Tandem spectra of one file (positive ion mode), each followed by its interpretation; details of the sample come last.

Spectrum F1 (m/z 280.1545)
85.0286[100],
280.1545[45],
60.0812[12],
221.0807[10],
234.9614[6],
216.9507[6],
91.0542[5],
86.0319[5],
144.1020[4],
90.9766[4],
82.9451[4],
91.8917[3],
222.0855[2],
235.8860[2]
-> Composition C15H22NO4+; not identified further. This scan alone may not settle the call. (p = 0.98). RT 2.3 min.
Annotated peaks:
  60.0812 = C3H10N+
  85.0286 = C4H5O2+
  91.0542 = C7H7+
  144.1020 = C7H14NO2+
  221.0807 = C12H13O4+ loss of C3H9N
  280.1545 = C15H22NO4+ precursor

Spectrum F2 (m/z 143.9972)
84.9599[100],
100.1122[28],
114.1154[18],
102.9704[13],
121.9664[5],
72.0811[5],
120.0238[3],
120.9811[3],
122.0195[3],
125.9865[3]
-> No confident match or formula. RT 2.4 min.

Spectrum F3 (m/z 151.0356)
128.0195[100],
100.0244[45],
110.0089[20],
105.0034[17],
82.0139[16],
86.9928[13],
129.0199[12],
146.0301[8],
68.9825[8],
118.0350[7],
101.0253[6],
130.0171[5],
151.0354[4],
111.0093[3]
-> Probably not a sample metabolite as such: magnesium adduct ion, MgC5H7N2O2+. (p = 0.79). RT 2.4 min.

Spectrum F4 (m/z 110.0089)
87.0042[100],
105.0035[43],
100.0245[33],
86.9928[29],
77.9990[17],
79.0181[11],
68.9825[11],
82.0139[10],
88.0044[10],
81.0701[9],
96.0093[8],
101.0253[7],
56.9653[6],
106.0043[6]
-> Probably not a sample metabolite as such: magnesium adduct ion, MgC3H4NO2+. (p = 0.94). RT 2.4 min.

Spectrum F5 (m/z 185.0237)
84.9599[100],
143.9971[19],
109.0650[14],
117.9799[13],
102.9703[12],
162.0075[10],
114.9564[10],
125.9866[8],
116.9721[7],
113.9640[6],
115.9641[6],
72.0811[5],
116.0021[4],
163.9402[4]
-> Likely inorganic or metal-containing ion. (p = 0.80). RT 2.4 min.

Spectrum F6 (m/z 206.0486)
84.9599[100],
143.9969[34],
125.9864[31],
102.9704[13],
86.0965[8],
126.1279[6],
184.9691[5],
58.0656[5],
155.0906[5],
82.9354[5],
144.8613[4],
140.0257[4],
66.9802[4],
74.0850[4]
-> Small ions: 86.0965 C5H12N+, 58.0656 C3H8N+. RT 2.5 min.

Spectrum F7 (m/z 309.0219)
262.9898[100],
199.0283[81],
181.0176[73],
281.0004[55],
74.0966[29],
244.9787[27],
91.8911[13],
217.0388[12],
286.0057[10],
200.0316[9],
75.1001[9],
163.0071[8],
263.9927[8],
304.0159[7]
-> Probably not a sample metabolite as such: calcium adduct ion, CaC11H13N2O4S+. (p = 0.67). RT 2.5 min.

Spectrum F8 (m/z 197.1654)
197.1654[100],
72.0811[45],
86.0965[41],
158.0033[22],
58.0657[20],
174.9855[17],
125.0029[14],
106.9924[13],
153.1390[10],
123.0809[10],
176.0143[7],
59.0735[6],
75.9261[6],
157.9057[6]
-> Best ion formula, uncertain: C11H21N2O+. (p = 0.82). RT 2.5 min.
Annotated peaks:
  58.0657 = C3H8N+
  72.0811 = C4H10N+
  86.0965 = C5H12N+
  123.0809 = C8H11O+ loss of C3H10N2
  153.1390 = C9H17N2+ loss of C2H4O
  197.1654 = C11H21N2O+ precursor

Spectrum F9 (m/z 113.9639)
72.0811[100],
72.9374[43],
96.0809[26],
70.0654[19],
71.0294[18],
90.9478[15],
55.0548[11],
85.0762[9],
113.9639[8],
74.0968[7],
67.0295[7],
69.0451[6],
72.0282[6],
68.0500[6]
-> No confident match or formula. RT 2.5 min.

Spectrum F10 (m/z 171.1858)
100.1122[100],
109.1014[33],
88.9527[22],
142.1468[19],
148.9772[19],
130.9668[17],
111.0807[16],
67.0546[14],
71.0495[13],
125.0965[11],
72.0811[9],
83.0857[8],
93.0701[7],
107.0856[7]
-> C10H23N2+; most likely C10H22N2 as [M+H]+. No structure assigned. (p = 0.86). RT 2.5 min.
Annotated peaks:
  67.0546 = C5H7+
  72.0811 = C4H10N+ loss of C6H13N
  83.0857 = C6H11+ loss of C4H12N2
  93.0701 = C7H9+ loss of C3H14N2
  100.1122 = C6H14N+ loss of C4H9N

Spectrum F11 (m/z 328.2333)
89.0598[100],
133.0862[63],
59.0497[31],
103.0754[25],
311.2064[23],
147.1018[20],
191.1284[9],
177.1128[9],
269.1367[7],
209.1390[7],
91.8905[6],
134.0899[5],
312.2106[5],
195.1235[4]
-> [M+NH4]+ of C14H30O7; best candidate, uncertain: COCCOCCOCCOCCOCCOCCOC. (p = 0.59). RT 2.5 min.
Structure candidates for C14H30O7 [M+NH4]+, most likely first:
  59% COCCOCCOCCOCCOCCOCCOC
  41% none of these
Annotated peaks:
  59.0497 = C3H7O+
  89.0598 = C4H9O2+
  103.0754 = C5H11O2+
  133.0862 = C6H13O3+
  147.1018 = C7H15O3+
  177.1128 = C8H17O4+
  195.1235 = C8H19O5+
  209.1390 = C9H21O5+
  311.2064 = C14H31O7+ loss of NH3

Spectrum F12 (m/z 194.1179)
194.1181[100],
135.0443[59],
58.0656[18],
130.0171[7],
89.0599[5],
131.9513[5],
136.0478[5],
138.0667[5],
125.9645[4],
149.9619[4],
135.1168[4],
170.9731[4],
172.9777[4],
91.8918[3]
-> Best ion formula, uncertain: C11H16NO2+. (p = 0.66). RT 2.6 min.
Structure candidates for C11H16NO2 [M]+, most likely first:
  39% (3-carboxyphenyl)methyl-trimethylazanium, C[N+](C)(C)Cc1cccc(C(=O)O)c1
  5% (4-carboxyphenyl)methyl-trimethylazanium, C[N+](C)(C)Cc1ccc(C(=O)O)cc1
  56% none of these
Annotated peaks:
  58.0656 = C3H8N+
  135.0443 = C8H7O2+ loss of C3H9N
  135.1168 = C10H15+ loss of CHNO2
  194.1181 = C11H16NO2+ precursor

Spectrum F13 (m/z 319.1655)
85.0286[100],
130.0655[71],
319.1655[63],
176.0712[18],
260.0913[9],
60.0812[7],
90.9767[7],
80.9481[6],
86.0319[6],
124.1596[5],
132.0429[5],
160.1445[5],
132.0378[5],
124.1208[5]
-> [M+H]+ of C17H22N2O4; best candidate, uncertain: C[N+](C)(C)CC(CC(=O)[O-])OC(=O)Cc1c[nH]c2ccccc12. (p = 0.60). RT 2.6 min.
Structure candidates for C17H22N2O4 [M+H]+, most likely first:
  60% C[N+](C)(C)CC(CC(=O)[O-])OC(=O)Cc1c[nH]c2ccccc12
  40% none of these
Annotated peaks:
  60.0812 = C3H10N+
  85.0286 = C4H5O2+
  130.0655 = C9H8N+
  176.0712 = C10H10NO2+
  260.0913 = C14H14NO4+ loss of C3H9N
  319.1655 = C17H23N2O4+ precursor

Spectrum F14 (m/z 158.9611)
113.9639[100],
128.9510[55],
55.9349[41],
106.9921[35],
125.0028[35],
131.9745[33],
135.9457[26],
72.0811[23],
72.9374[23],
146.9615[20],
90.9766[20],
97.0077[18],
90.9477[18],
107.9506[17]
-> Likely inorganic or metal-containing ion. (p = 0.80). RT 2.7 min.

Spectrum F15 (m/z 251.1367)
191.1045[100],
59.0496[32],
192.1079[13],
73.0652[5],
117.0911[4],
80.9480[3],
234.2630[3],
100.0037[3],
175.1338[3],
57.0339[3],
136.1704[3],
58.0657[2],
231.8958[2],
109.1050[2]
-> Small ions: 73.0652 C4H9O+, 59.0496 C3H7O+. RT 2.7 min.

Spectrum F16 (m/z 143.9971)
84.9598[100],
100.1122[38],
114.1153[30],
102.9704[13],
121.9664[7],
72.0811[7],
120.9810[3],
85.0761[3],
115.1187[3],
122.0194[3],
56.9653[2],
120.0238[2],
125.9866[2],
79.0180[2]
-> Unknown. RT 2.7 min.

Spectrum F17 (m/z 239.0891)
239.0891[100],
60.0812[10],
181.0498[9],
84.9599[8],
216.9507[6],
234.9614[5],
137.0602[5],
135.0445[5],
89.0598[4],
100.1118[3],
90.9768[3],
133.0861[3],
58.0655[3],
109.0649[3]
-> Composition C10H16NaO5+; not identified further. This ion alone may not settle the call. RT 2.7 min.

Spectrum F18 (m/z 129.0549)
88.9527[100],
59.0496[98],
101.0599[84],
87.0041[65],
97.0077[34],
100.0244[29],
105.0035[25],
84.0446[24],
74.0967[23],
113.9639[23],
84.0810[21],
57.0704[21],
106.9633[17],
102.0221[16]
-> Losses from the precursor: CO to 101.0599. Small ions: 101.0599 C5H9O2+, 84.0446 C4H6NO+, 59.0496 C3H7O+, 57.0704 C4H9+. Often a marker: 84.0446 (glutamate or glutamine fragment); isomers are possible. RT 2.8 min.

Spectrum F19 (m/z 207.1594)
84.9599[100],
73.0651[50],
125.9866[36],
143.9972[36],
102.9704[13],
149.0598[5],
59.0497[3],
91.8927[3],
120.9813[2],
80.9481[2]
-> C10H23O4+; most likely C10H22O4 as [M+H]+. No structure assigned. Some main peaks are unassigned, so the spectrum may be mixed. RT 2.8 min.

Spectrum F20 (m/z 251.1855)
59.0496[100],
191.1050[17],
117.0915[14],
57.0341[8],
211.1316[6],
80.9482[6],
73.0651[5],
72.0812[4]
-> [M+H]+ of C12H26O5; best candidate, uncertain: Tetrapropylene glycol, CC(O)COC(C)COC(C)COC(C)CO. (p = 0.52). RT 2.8 min.
Structure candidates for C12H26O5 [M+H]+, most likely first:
  52% Tetrapropylene glycol, CC(O)COC(C)COC(C)COC(C)CO
  5% CC(O)COC(C)COCC(C)OCC(C)O
  5% 1-[2-[2-(2-hydroxypropoxy)propoxy]propoxy]propan-2-ol, CC(O)COCC(C)OCC(C)OCC(C)O
  5% CC(O)COCC(C)OC(C)COCC(C)O
  33% none of these
Annotated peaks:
  57.0341 = C3H5O+
  59.0496 = C3H7O+
  73.0651 = C4H9O+
  117.0915 = C6H13O2+

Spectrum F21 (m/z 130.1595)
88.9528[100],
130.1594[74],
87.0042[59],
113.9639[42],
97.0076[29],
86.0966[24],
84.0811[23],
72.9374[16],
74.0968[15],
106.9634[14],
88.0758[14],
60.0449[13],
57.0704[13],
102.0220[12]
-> Best ion formula, uncertain: C8H20N+. This scan alone may not settle the call. Some main peaks are unassigned, so the spectrum may be mixed. RT 2.8 min.

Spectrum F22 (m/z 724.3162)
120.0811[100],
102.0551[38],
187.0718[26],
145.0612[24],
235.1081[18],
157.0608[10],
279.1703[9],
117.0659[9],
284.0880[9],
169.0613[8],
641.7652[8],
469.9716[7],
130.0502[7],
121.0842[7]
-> Small ions: 169.0613 C7H9N2O3+, 157.0608 C6H9N2O3+, 145.0612 C5H9N2O3+, 130.0502 C5H8NO3+, 120.0811 C8H10N+, 117.0659 C4H9N2O2+, 102.0551 C4H8NO2+. Often a marker: 120.0811 (phenylalanine immonium); isomers are possible. RT 2.8 min.

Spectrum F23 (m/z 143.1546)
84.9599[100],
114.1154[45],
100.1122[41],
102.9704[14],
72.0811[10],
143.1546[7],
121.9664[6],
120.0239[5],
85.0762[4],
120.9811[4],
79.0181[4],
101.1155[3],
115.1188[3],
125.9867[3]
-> C8H19N2+; most likely C8H18N2 as [M+H]+. No structure assigned. Some main peaks are unassigned, so the spectrum may be mixed. RT 2.8 min.

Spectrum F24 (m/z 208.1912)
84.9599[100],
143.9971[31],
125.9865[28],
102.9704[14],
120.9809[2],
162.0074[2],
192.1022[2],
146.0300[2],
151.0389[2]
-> Best ion formula, uncertain: C10H26NO3+. The call may need more than this one scan. Some main peaks are unassigned, so the spectrum may be mixed. RT 2.9 min.

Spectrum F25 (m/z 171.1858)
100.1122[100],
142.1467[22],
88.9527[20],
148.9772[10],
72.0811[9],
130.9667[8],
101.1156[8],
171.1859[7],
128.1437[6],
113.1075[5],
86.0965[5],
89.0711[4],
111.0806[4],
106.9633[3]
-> C10H23N2+; most likely C10H22N2 as [M+H]+. No structure assigned. (p = 0.87). RT 2.9 min.
Structure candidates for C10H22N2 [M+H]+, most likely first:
  17% N,N,N',N'-tetraethylethene-1,2-diamine, CCN(C=CN(CC)CC)CC
  83% none of these
Annotated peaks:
  72.0811 = C4H10N+ loss of C6H13N
  86.0965 = C5H12N+ loss of C5H11N
  100.1122 = C6H14N+ loss of C4H9N
  113.1075 = C6H13N2+ loss of C4H10
  128.1437 = C8H18N+ loss of C2H5N
  171.1859 = C10H23N2+ precursor

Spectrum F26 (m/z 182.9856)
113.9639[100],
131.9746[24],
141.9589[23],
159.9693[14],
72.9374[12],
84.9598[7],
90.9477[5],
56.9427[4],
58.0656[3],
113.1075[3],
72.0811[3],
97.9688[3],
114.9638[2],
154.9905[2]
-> Likely inorganic or metal-containing ion. (p = 0.80). RT 2.9 min.

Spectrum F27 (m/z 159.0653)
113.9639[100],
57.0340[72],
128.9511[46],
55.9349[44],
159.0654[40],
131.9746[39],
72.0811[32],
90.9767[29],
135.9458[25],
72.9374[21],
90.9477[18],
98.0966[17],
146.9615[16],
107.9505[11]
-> Composition C7H11O4+; not identified further. This scan alone may not settle the call. Some main peaks are unassigned, so the spectrum may be mixed. RT 2.9 min.

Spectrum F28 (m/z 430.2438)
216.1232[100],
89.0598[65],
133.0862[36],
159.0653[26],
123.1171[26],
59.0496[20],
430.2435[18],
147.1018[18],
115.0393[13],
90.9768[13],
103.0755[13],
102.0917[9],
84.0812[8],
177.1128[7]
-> [M+H]+ of C21H35NO8; best candidate, uncertain: COC(=O)CCC(=O)OCCN1C(C)(C)CC(OC(=O)CCC(=O)OC)CC1(C)C. (p = 0.66). RT 2.9 min.
Structure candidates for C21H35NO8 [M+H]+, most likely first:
  66% COC(=O)CCC(=O)OCCN1C(C)(C)CC(OC(=O)CCC(=O)OC)CC1(C)C
  34% none of these
Annotated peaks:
  59.0496 = C3H7O+
  84.0812 = C5H10N+
  89.0598 = C4H9O2+
  102.0917 = C5H12NO+
  103.0755 = C5H11O2+
  115.0393 = C5H7O3+
  123.1171 = C9H15+
  133.0862 = C6H13O3+
  147.1018 = C7H15O3+
  159.0653 = C7H11O4+
  177.1128 = C8H17O4+
  216.1232 = C10H18NO4+
  430.2435 = C21H36NO8+ precursor

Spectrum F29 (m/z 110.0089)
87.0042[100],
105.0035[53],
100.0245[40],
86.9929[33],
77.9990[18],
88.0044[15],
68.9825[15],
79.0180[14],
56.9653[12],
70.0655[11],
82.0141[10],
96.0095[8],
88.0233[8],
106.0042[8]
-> Probably not a sample metabolite as such: magnesium adduct ion, MgC3H4NO2+. (p = 0.94). RT 2.9 min.

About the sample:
Source: Homo sapiens
Instrument: Q Exactive
Material: serum
Study: U19 T1000 Serum Untargeted Metabolomics
